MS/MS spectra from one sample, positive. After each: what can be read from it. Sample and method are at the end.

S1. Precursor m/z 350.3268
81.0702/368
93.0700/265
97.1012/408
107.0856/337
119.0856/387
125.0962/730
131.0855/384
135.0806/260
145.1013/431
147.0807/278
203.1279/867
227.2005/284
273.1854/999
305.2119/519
Ion formula probably C19H44NO4+. This scan alone may not settle the call. Retention time: 634 s.

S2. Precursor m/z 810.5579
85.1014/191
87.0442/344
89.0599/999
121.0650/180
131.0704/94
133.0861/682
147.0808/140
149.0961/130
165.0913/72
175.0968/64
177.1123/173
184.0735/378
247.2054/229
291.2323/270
By mass alone: 165.0913 C10H13O2+, 149.0961 C10H13O+, 133.0861 C6H13O3+, 131.0704 C6H11O3+, 121.0650 C8H9O+, 89.0599 C4H9O2+, 87.0442 C4H7O2+, 85.1014 C6H13+. Often a marker: 133.0861 (polyethylene glycol unit), 89.0599 (polyethylene glycol unit); isomers are possible. Retention time: 628 s.

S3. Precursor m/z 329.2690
81.0702/205 C6H9+
93.0699/117 C7H9+
95.0493/158 C6H7O+
95.0857/209 C7H11+
107.0855/129 C8H11+
109.1014/125 C8H13+
117.0548/999 C5H9O3+
121.1014/149 C9H13+
131.0858/114 C10H11+
133.1012/135 C10H13+
145.1015/139 C11H13+
215.1434/497
269.1539/154
311.1640/121
Ion formula probably C19H37O4+. Retention time: 606 s.

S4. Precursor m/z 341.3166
79.0546/573 C6H7+
81.0702/646 C6H9+
91.0544/999 C7H7+
93.0700/625 C7H9+
95.0857/511 C7H11+
105.0699/589 C8H9+
107.0857/403 C8H11+
119.0858/917 C9H11+
121.1014/360 C9H13+
131.0856/514 C10H11+
133.1015/559 C10H13+
147.0807/690 C10H11O+
147.1167/361 C11H15+
157.1017/431 C12H13+
Ion C20H41N2O2+, likely [M+H]+ of C20H40N2O2; structure open. This scan alone may not settle the call. Estimated probability 0.86. Retention time: 617 s.

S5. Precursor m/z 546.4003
85.1014/220 C6H13+
87.0443/128 C4H7O2+
89.0599/999
121.0649/371 C8H9O+
133.0861/803
147.0806/155 C10H11O+
149.0963/111 C10H13O+
165.0914/228 C10H13O2+
177.1126/195
209.1171/123 C12H17O3+
247.2061/251 C17H27O+
291.2321/384 C19H31O2+
403.2331/189 C20H35O8+
529.3746/258 C29H53O8+
[M+NH4]+ of C29H52O8; a weak lead is CCCCCCCCCc1ccc(OCCOCCOCCOCCOCCOCCOCCO)cc1 or something close to it. Likely class: Benzene and substituted derivatives. Estimated probability 0.52. Retention time: 635 s.
Possible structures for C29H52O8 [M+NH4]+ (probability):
  0.22 CCCCCCCCCc1ccc(OCCOCCOCCOCCOCCOCCOCCO)cc1
  0.18 CCCCCCC(C)(C)c1ccc(OCCOCCOCCOCCOCCOCCOCCO)cc1
  0.60 something else

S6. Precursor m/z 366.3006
81.0702/451 C6H9+
89.0599/573
93.0701/276 C7H9+
95.0856/448 C7H11+
105.0701/256 C8H9+
109.1012/299 C8H13+
119.0857/249 C9H11+
133.1014/286 C10H13+
195.1232/455
212.1652/286 C12H22NO2+
303.2680/452 C21H35O+
321.1497/341
331.2632/675 C22H35O2+
349.2721/999
Composition C22H40NO3+; not identified further. Estimated probability 1.00. Retention time: 629 s.

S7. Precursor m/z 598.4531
81.0701/158 C6H9+
89.0598/57 C4H9O2+
93.0698/45 C7H9+
95.0494/40
97.0649/89 C6H9O+
99.0806/359 C6H11O+
101.0962/105 C6H13O+
115.0754/416 C6H11O2+
117.0912/140 C6H13O2+
157.1226/999 C9H17O2+
175.1335/75 C9H19O3+
184.0734/88
215.1645/90 C12H23O3+
233.1744/41 C12H25O4+
Ion C30H64NO10+, likely [M+NH4]+ of C30H60O10; structure open. Estimated probability 0.82. Retention time: 611 s.
Possible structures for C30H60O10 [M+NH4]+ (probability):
  0.09 C=CCOCC(C)OCC(C)OCC(C)OCC(C)OCC(C)OCC(C)OCC(C)OCC(C)OCC(C)O (in silico)
  0.05 1,5,9,13,17,21,25,29,33,37-decaoxacyclotetracontane, C1COCCCOCCCOCCCOCCCOCCCOCCCOCCCOCCCOCCCOC1
  0.03 C=CCOC(C)COC(C)COC(C)COC(C)COC(C)COC(C)COC(C)COC(C)COC(C)CO (in silico)
  0.83 something else

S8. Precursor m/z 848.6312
81.0702/35
86.0968/57
87.0442/39
93.0697/39
97.0649/47 C6H9O+
99.0807/71 C6H11O+
101.0962/42 C6H13O+
104.1072/41
115.0755/233 C6H11O2+
117.0912/999 C6H13O2+
175.1331/356 C9H19O3+
184.0735/282 C9H12O4+•
233.1746/140 C12H25O4+
291.2167/34
[M+NH4]+ of C42H86O15, probably CC(O)COC(C)COC(C)COC(C)COC(C)COC(C)COC(C)COC(C)COC(C)COC(C)COC(C)COC(C)COC(C)COC(C)CO. Likely class: Organooxygen compounds. Estimated probability 0.76. Retention time: 613 s.
Possible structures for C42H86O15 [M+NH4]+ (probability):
  0.76 CC(O)COC(C)COC(C)COC(C)COC(C)COC(C)COC(C)COC(C)COC(C)COC(C)COC(C)COC(C)COC(C)COC(C)CO
  0.24 something else

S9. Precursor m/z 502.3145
81.0701/34
95.0857/49 C7H11+
98.9843/54 H4O4P+
117.0548/104 C5H9O3+
118.0581/32
155.0106/168 C3H8O5P+
253.0472/34
285.2429/999 C17H33O3+
312.2619/36
421.2353/100 C20H38O7P+
Ion C22H49NO9P+, likely [M+NH4]+ of C22H45O9P; structure open. Estimated probability 0.82. Retention time: 610 s.

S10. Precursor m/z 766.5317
85.1013/142 C6H13+
87.0442/292 C4H7O2+
89.0599/999 C4H9O2+
121.0650/146 C8H9O+
131.0704/89 C6H11O3+
133.0861/584 C6H13O3+
135.0806/64 C9H11O+
147.0806/90 C10H11O+
149.0967/84 C10H13O+
165.0915/63 C10H13O2+
177.1125/151 C8H17O4+
184.0734/132 C9H12O4+•
247.2058/259 C17H27O+
291.2323/315 C19H31O2+
[M+NH4]+ of C39H72O13; a weak lead is CCCCCCCCCc1ccc(OCCOCCOCCOCCOCCOCCOCCOCCOCCOCCOCCOCCO)cc1 or something close to it. Estimated probability 0.52. Retention time: 629 s.
Possible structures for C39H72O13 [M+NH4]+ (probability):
  0.33 CCCCCCCCCc1ccc(OCCOCCOCCOCCOCCOCCOCCOCCOCCOCCOCCOCCO)cc1
  0.04 CCCCCCC(C)(C)c1ccc(OCCOCCOCCOCCOCCOCCOCCOCCOCCOCCOCCOCCO)cc1
  0.63 something else

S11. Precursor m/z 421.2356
81.0701/207 C6H9+
85.1014/101 C6H13+
91.0545/92 C7H7+
95.0856/262 C7H11+
98.9844/413 H4O4P+
109.1014/197 C8H13+
119.0858/87 C9H11+
137.0001/906 C3H6O4P+
145.1017/85 C11H13+
155.0107/999 C3H8O5P+
193.0263/155 C6H10O5P+
211.0371/163 C6H12O6P+
285.2428/742 C17H33O3+
421.2372/674 precursor
A weak lead: LPG 14:0, C20H41O9P, [M+H-2H2O]+. Estimated probability 0.51. Retention time: 610 s.

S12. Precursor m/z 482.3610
86.0967/95 C5H12N+
104.1072/999 C5H14NO+
125.0000/56 C2H6O4P+
184.0736/130 C5H15NO4P+
482.3616/206 precursor
Probably LPC O-16:0, C24H52NO6P, as [M+H]+. Estimated probability 0.84. Retention time: 611 s.

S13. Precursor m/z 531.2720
79.0545/394 C6H7+
81.0702/400 C6H9+
91.0544/448 C7H7+
93.0700/376 C7H9+
95.0857/384 C7H11+
98.9844/226 H4O4P+
105.0701/322 C8H9+
107.0857/231 C8H11+
117.0701/302 C9H9+
119.0857/366 C9H11+
131.0857/403 C10H11+
133.1014/308 C10H13+
145.1015/272 C11H13+
359.2589/999 C23H35O3+
A weak lead: LPG 20:5, C26H43O9P, [M+H]+. Estimated probability 0.59. Retention time: 611 s.

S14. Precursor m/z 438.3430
81.0700/166 C6H9+
89.0598/156 C4H9O2+
91.0545/149 C7H7+
105.0701/144 C8H9+
115.0390/148 C5H7O3+
117.0700/176 C9H9+
119.0858/177 C9H11+
129.0548/290 C6H9O3+
131.0858/188 C10H11+
141.0704/144 C11H9+
145.1013/143 C11H13+
169.1010/158 C13H13+
195.1226/214 C8H19O5+
227.2008/999 C14H27O2+
[M+NH4]+ of C22H44O7; a weak lead is CCCCCCCCCCCC(=O)OCCOCCOCCOCCOCCO or something close to it. Estimated probability 0.51. Retention time: 632 s.
Possible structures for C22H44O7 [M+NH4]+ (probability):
  0.35 CCCCCCCCCCCC(=O)OCCOCCOCCOCCOCCO
  0.65 something else

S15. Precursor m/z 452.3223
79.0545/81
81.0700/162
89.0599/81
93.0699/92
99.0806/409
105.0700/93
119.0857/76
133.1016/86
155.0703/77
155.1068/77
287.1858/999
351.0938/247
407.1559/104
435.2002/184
Composition C22H46NO8+; not identified further. This scan alone may not settle the call. Much of the strong signal is not assigned to this ion. Retention time: 617 s.

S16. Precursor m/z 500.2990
81.0701/63 C6H9+
83.0858/51 C6H11+
95.0857/59 C7H11+
97.1013/44 C7H13+
102.1279/85
121.1014/54 C9H13+
135.1170/52 C10H15+
236.1497/204 C10H22NO5+
311.2586/999 C19H35O3+
482.3849/56
Ion formula probably C22H47NO9P+. Likely class: Glycerophospholipids. Estimated probability 0.89. Retention time: 620 s.

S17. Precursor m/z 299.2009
83.0858/348 C6H11+
93.0701/233 C7H9+
95.0858/243 C7H11+
101.0963/402 C6H13O+
129.0701/225 C10H9+
131.0857/217 C10H11+
133.1015/240 C10H13+
143.0857/229 C11H11+
155.0859/232 C12H11+
157.1017/227 C12H13+
171.1171/238 C13H15+
199.0732/999
253.1953/450 C19H25+
299.2010/846 precursor
Composition C20H27O2+; not identified further. Estimated probability 1.00. Retention time: 620 s.

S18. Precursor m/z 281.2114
81.0702/233 C6H9+
93.0701/239 C7H9+
95.0857/496 C7H11+
107.0856/275 C8H11+
109.1015/221 C8H13+
119.0857/177 C9H11+
121.1013/236 C9H13+
123.0805/646 C8H11O+
125.0962/232 C8H13O+
133.1013/364 C10H13+
182.1907/165
213.1640/172 C16H21+
238.2531/381
249.1853/999 C16H25O2+
A weak lead: FA 16:3;O methyl ester, C17H28O3, [M+H]+. Estimated probability 0.69. Retention time: 633 s.

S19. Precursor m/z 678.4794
85.1014/196 C6H13+
87.0442/225 C4H7O2+
89.0599/999 C4H9O2+
121.0649/202 C8H9O+
131.0705/71 C6H11O3+
133.0861/721 C6H13O3+
147.0806/140 C10H11O+
149.0961/92 C10H13O+
165.0913/103 C10H13O2+
177.1124/165 C8H17O4+
184.0735/208 C9H12O4+•
247.2061/282 C17H27O+
291.2322/339 C19H31O2+
335.2577/58 C21H35O3+
[M+NH4]+ of C35H64O11; a weak lead is CCCCCCCCCc1ccc(OCCOCCOCCOCCOCCOCCOCCOCCOCCOCCO)cc1 or something close to it. Likely class: Phenol ethers. Estimated probability 0.52. Retention time: 632 s.
Possible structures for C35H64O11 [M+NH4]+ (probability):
  0.18 CCCCCCCCCc1ccc(OCCOCCOCCOCCOCCOCCOCCOCCOCCOCCO)cc1
  0.14 CCCCCCC(C)(C)c1ccc(OCCOCCOCCOCCOCCOCCOCCOCCOCCOCCO)cc1
  0.06 CC(C)CC(C)CC(C)c1ccc(OCCOCCOCCOCCOCCOCCOCCOCCOCCOCCO)cc1
  0.62 something else

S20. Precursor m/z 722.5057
85.1014/188 C6H13+
87.0443/276 C4H7O2+
89.0599/999 C4H9O2+
121.0650/170 C8H9O+
131.0705/94 C6H11O3+
133.0862/673 C6H13O3+
147.0807/110 C10H11O+
149.0964/92 C10H13O+
163.1122/68 C11H15O+
165.0912/86 C10H13O2+
177.1127/119 C8H17O4+
184.0734/159 C9H12O4+•
247.2061/236 C17H27O+
291.2325/291 C19H31O2+
[M+NH4]+ of C37H68O12; a weak lead is CCCCCCCCCc1ccc(OCCOCCOCCOCCOCCOCCOCCOCCOCCOCCOCCO)cc1 or something close to it. Likely class: Phenol ethers. Estimated probability 0.52. Retention time: 630 s.
Possible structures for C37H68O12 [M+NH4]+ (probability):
  0.34 CCCCCCCCCc1ccc(OCCOCCOCCOCCOCCOCCOCCOCCOCCOCCOCCO)cc1
  0.09 CCCCCCC(C)(C)c1ccc(OCCOCCOCCOCCOCCOCCOCCOCCOCCOCCOCCO)cc1
  0.04 CCC(C)CCC(CC)c1ccc(OCCOCCOCCOCCOCCOCCOCCOCCOCCOCCOCCO)cc1
  0.53 something else

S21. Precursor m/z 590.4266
85.1014/223 C6H13+
87.0443/145 C4H7O2+
89.0599/999
121.0650/293 C8H9O+
133.0861/760
147.0806/120 C10H11O+
149.0962/100 C10H13O+
165.0914/194 C10H13O2+
177.1126/172
247.2062/252 C17H27O+
291.2323/405 C19H31O2+
335.2583/87
447.2596/87 C22H39O9+
573.4010/168 C31H57O9+
[M+NH4]+ of C31H56O9; a weak lead is CCCCCCCCCc1ccc(OCCOCCOCCOCCOCCOCCOCCOCCO)cc1 or something close to it. Likely class: Phenol ethers. Estimated probability 0.52. Retention time: 634 s.
Possible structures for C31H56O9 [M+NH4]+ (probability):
  0.30 CCCCCCCCCc1ccc(OCCOCCOCCOCCOCCOCCOCCOCCO)cc1
  0.20 CCCCCCC(C)(C)c1ccc(OCCOCCOCCOCCOCCOCCOCCOCCO)cc1
  0.50 something else

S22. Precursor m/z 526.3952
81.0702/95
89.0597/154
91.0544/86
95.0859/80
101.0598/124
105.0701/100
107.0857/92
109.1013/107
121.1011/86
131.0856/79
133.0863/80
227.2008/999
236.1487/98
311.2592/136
Ranked ion formulas (unconfirmed): C26H56NO9+ 0.54. If right, neutral C26H52O9, [M+NH4]+. If C26H56NO9+: fragment formulas: 236.1487 C10H22NO5+, 227.2008 C14H27O2+, 133.0863 C6H13O3+, 131.0856 C10H11+, 121.1011 C9H13+, 109.1013 C8H13+, 107.0857 C8H11+, 105.0701 C8H9+, 101.0598 C5H9O2+, 95.0859 C7H11+, 91.0544 C7H7+, 89.0597 C4H9O2+, 81.0702 C6H9+. Retention time: 631 s.

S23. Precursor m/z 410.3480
83.0857/31
85.1014/226 C6H13+
89.0598/999
93.0700/31
97.1011/47 C7H13+
133.0860/578
177.1124/100
195.1232/72 C8H19O5+
239.1491/297 C10H23O6+
243.2321/65
309.2803/37
393.3212/314 C21H45O6+
[M+NH4]+ of C21H44O6; a weak lead is 2-[2-[2-[2-(2-undecoxyethoxy)ethoxy]ethoxy]ethoxy]ethanol, CCCCCCCCCCCOCCOCCOCCOCCOCCO or something close to it. Likely class: Organooxygen compounds. Estimated probability 0.65. Retention time: 632 s.
Possible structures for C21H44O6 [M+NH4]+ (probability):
  0.65 2-[2-[2-[2-(2-undecoxyethoxy)ethoxy]ethoxy]ethoxy]ethanol, CCCCCCCCCCCOCCOCCOCCOCCOCCO
  0.05 CC(C)CCCCCCCCOCCOCCOCCOCCOCCO
  0.30 something else

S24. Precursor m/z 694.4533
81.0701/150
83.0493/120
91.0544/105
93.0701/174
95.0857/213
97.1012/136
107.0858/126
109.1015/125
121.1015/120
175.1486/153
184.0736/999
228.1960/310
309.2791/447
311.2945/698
Ranked ion formulas (unconfirmed): C38H64NO10+ 0.81. If C38H64NO10+: fragments: 311.2945 C20H39O2+, 309.2791 C20H37O2+, 228.1960 C13H26NO2+, 175.1486 C13H19+, 121.1015 C9H13+, 109.1015 C8H13+, 107.0858 C8H11+, 97.1012 C7H13+, 95.0857 C7H11+, 93.0701 C7H9+, 91.0544 C7H7+, 83.0493 C5H7O+, 81.0701 C6H9+. Retention time: 618 s.

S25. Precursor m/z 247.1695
119.0856/60 C9H11+
121.0648/75 C8H9O+
124.0871/999
125.0599/869 C7H9O2+
131.0857/85 C10H11+
145.1015/125 C11H13+
149.0964/489 C10H13O+
159.0807/346 C11H11O+
163.1122/65 C11H15O+
173.1327/93 C13H17+
187.1483/91 C14H19+
191.1069/543 C12H15O2+
215.1435/121 C15H19O+
247.1695/917 precursor
Composition C16H23O2+; not identified further. Estimated probability 1.00. Retention time: 626 s.

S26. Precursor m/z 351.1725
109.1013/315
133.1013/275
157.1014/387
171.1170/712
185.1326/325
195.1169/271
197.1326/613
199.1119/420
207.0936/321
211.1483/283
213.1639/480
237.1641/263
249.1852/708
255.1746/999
By mass alone: 171.1170 C13H15+, 157.1014 C12H13+, 133.1013 C10H13+, 109.1013 C8H13+. Ranked ion formulas (unconfirmed): C19H28O4P+ 0.29. Retention time: 635 s.

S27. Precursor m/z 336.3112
81.0701/178 C6H9+
85.1013/204 C6H13+
89.0599/999
90.0633/147
95.0858/163 C7H11+
97.1014/103 C7H13+
109.1014/102 C8H13+
123.1167/103 C9H15+
133.0860/346
151.0966/539 C6H15O4+
213.1852/215
291.2542/358 C16H35O4+
319.2990/116
336.3116/129 precursor
Likely Triethylene Glycol Monododecyl Ether, CCCCCCCCCCCCOCCOCCOCCO or a close isomer (C18H38O4, [M+NH4]+). Estimated probability 0.87. Retention time: 615 s.
Possible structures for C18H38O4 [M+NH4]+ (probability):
  0.43 Triethylene Glycol Monododecyl Ether, CCCCCCCCCCCCOCCOCCOCCO
  0.57 something else

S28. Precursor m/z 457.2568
81.0702/52 C6H9+
85.1016/39
95.0856/80 C7H11+
98.9843/55 H4O4P+
109.1014/47 C8H13+
155.0106/107 C3H8O5P+
285.2428/999 C17H33O3+
421.2362/59 C20H38O7P+
Probably LPG 14:0, C20H41O9P, as [M+H]+. Estimated probability 0.85. Retention time: 614 s.

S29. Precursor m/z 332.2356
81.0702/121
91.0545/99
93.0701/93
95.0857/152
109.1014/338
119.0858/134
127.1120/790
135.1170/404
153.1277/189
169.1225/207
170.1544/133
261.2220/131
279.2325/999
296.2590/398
Precursor loses HCl to 296.2590. By mass alone: 170.1544 C10H20NO+, 169.1225 C10H17O2+, 153.1277 C10H17O+, 135.1170 C10H15+, 127.1120 C8H15O+, 119.0858 C9H11+, 109.1014 C8H13+, 95.0857 C7H11+, 93.0701 C7H9+, 91.0545 C7H7+, 81.0702 C6H9+. Retention time: 619 s.

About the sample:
Source given for the study: Ocean Environmental Samples
Mass spectrometer: Q Exactive
Sample: method: Q Exactive
Dataset: 220420 EcoHABMBARI0421 EnvMetabOrbi
MassIVE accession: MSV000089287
